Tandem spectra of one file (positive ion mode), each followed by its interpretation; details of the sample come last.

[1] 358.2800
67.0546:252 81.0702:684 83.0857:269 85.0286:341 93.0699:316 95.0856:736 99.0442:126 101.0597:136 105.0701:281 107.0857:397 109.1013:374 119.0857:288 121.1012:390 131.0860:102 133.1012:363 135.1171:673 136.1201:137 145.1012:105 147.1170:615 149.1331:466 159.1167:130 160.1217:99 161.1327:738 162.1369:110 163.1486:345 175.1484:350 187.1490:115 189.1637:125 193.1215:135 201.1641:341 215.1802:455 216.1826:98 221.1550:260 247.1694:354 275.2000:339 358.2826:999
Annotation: By mass alone: 149.1331 C11H17+, 147.1170 C11H15+, 145.1012 C11H13+, 135.1171 C10H15+, 133.1012 C10H13+, 131.0860 C10H11+, 121.1012 C9H13+, 119.0857 C9H11+, 109.1013 C8H13+, 107.0857 C8H11+, 105.0701 C8H9+, 101.0597 C5H9O2+, 99.0442 C5H7O2+, 95.0856 C7H11+, 93.0699 C7H9+, 85.0286 C4H5O2+, 83.0857 C6H11+, 81.0702 C6H9+, 67.0546 C5H7+. RT 5.5 min.

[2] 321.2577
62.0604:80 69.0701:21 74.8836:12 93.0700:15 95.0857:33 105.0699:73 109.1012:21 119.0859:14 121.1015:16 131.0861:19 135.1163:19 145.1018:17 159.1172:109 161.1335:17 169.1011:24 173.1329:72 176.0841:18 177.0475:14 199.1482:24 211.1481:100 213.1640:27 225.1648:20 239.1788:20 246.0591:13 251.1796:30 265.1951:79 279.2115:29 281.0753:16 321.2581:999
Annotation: Best ion formula, uncertain: C24H33+. A better scan would help confirm this. (p = 0.85). RT 5.6 min.
Peaks:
  69.0701 C5H9+
  93.0700 C7H9+
  95.0857 C7H11+
  105.0699 C8H9+
  109.1012 C8H13+
  119.0859 C9H11+
  121.1015 C9H13+
  131.0861 C10H11+
  135.1163 C10H15+
  145.1018 C11H13+
  159.1172 C12H15+
  161.1335 C12H17+
  169.1011 C13H13+
  173.1329 C13H17+
  199.1482 C15H19+
  211.1481 C16H19+
  213.1640 C16H21+
  225.1648 C17H21+
  239.1788 C18H23+
  251.1796 C19H23+
  265.1951 C20H25+
  279.2115 C21H27+
  321.2581 C24H33+ (precursor)
Chance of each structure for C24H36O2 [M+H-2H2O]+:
  CC12CCC(O)CC1=CC(O)C1C2CCC2(C)C(C3=CCCC3)CCC12 0.26
  CC#CC(C)(O)C1CCC2C3CC=C4CC(O)CCC4(C)C3CCC21C 0.05
  CC12CCC(C3=CCCC3)CC1=CC(O)C1C2CCC2(C)C(O)CCC12 0.05
  C=CCC1(O)CC2C3CC=C4CC(O)CCC4(C)C3CCC2(C)C1=CC 0.03
  other 0.61

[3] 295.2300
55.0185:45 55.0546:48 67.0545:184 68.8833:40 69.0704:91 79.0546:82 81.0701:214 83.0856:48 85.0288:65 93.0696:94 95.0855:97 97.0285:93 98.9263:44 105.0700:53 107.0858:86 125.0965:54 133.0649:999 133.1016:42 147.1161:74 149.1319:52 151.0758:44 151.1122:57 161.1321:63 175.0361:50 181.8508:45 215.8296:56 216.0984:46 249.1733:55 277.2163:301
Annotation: By mass alone: 95.0855 C7H11+, 93.0696 C7H9+, 85.0288 C4H5O2+, 81.0701 C6H9+, 79.0546 C6H7+, 69.0704 C5H9+, 67.0545 C5H7+. RT 5.5 min.

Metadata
Organism or sample type: Mus musculus
Instrument: Q Exactive
Study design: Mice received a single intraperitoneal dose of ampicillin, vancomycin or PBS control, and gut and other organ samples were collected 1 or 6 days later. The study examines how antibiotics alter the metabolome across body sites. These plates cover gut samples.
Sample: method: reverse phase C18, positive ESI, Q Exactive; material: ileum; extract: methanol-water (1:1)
Data set: ABX 3D Mouse Plates 1-16
